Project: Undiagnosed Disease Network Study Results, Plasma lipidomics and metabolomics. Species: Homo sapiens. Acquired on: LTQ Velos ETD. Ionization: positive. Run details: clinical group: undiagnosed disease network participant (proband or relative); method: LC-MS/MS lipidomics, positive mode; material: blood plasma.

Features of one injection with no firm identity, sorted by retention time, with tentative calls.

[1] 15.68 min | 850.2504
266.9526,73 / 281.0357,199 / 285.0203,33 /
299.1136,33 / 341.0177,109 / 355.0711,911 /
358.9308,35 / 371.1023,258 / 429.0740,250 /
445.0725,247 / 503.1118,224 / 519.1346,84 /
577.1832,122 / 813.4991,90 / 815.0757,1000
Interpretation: Likely siloxane background ion. A better scan would help confirm this.

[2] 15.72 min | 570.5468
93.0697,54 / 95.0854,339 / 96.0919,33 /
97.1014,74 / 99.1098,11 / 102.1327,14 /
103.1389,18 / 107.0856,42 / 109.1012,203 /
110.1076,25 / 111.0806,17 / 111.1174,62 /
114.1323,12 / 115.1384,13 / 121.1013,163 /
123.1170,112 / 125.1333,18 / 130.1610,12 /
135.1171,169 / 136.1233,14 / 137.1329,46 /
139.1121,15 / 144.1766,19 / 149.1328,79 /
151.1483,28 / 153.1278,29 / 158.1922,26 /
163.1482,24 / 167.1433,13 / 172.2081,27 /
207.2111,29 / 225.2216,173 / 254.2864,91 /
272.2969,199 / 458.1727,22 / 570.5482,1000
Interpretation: By mass alone: 163.1482 C12H19+, 153.1278 C10H17O+, 151.1483 C11H19+, 149.1328 C11H17+, 137.1329 C10H17+, 135.1171 C10H15+, 123.1170 C9H15+, 121.1013 C9H13+, 111.1174 C8H15+, 109.1012 C8H13+, 107.0856 C8H11+, 97.1014 C7H13+, 95.0854 C7H11+, 93.0697 C7H9+.

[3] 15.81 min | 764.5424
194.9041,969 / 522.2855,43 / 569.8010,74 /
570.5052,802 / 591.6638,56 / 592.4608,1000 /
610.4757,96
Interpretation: Ion formula probably C40H79NO10P+. A better scan would help confirm this. Some main peaks are unassigned, so the spectrum may be mixed.

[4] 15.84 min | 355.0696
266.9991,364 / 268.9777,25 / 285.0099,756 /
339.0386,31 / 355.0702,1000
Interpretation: Likely siloxane background ion.

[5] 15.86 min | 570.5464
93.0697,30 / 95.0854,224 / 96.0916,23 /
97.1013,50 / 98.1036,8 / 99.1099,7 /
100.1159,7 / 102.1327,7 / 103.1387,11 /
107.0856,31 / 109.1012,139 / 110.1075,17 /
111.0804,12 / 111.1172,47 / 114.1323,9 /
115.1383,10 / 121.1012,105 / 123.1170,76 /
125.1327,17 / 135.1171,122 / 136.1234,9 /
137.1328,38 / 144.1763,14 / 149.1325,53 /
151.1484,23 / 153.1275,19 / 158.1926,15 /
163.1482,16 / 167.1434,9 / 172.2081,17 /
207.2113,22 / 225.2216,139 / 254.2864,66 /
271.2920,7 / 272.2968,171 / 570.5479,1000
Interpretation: By mass alone: 163.1482 C12H19+, 153.1275 C10H17O+, 151.1484 C11H19+, 149.1325 C11H17+, 137.1328 C10H17+, 135.1171 C10H15+, 125.1327 C9H17+, 123.1170 C9H15+, 121.1012 C9H13+, 111.1172 C8H15+, 111.0804 C7H11O+, 109.1012 C8H13+, 107.0856 C8H11+, 97.1013 C7H13+, 95.0854 C7H11+, 93.0697 C7H9+.

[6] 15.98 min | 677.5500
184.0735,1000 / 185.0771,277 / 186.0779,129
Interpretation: Likely inorganic or metal-containing ion. A better scan would help confirm this.

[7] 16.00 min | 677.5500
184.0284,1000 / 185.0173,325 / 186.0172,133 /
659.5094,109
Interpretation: Likely inorganic or metal-containing ion. A better scan would help confirm this.

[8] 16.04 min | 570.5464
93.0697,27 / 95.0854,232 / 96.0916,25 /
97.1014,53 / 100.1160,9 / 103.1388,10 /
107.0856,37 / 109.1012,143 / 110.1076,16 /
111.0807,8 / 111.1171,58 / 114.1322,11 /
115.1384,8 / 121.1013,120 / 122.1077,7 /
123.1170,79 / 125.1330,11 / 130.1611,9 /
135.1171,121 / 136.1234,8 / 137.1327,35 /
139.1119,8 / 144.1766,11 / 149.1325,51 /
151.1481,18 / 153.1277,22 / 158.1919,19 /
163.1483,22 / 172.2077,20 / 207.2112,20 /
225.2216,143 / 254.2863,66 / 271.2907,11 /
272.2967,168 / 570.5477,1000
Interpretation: By mass alone: 163.1483 C12H19+, 153.1277 C10H17O+, 151.1481 C11H19+, 149.1325 C11H17+, 137.1327 C10H17+, 135.1171 C10H15+, 123.1170 C9H15+, 121.1013 C9H13+, 111.1171 C8H15+, 109.1012 C8H13+, 107.0856 C8H11+, 97.1014 C7H13+, 95.0854 C7H11+, 93.0697 C7H9+.

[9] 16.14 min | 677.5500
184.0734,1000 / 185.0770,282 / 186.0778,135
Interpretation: Ion formula probably C37H76N2O6P+. What was isolated is the M+2 isotope of that ion.

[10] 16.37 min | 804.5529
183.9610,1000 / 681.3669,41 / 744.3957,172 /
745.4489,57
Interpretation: Ion formula probably C46H79NO8P+. A better scan would help confirm this. Some main peaks are unassigned, so the spectrum may be mixed.

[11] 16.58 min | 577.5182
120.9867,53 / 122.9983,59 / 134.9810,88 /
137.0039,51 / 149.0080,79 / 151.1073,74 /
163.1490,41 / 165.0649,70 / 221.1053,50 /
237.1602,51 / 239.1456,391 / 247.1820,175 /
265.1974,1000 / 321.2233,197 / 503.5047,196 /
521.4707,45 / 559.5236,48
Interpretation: Composition C37H69O4+; not identified further. A better scan would help confirm this.

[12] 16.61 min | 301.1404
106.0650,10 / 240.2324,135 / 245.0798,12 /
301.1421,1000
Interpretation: Ion formula probably C16H22NaO4+.

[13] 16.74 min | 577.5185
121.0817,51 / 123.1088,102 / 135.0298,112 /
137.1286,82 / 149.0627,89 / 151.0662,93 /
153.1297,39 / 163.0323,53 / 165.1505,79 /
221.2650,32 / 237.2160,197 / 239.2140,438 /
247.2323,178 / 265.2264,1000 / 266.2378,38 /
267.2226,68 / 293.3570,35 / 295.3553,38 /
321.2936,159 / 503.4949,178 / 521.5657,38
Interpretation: Composition C37H69O4+; not identified further. A better scan would help confirm this. Some main peaks are unassigned, so the spectrum may be mixed.

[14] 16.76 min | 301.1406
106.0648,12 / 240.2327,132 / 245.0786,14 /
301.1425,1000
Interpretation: Ion formula probably C16H22NaO4+.

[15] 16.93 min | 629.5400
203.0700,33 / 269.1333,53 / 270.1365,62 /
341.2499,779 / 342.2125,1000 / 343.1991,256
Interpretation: Ion formula probably C41H71O4+. What was isolated is the M+2 isotope of that ion.
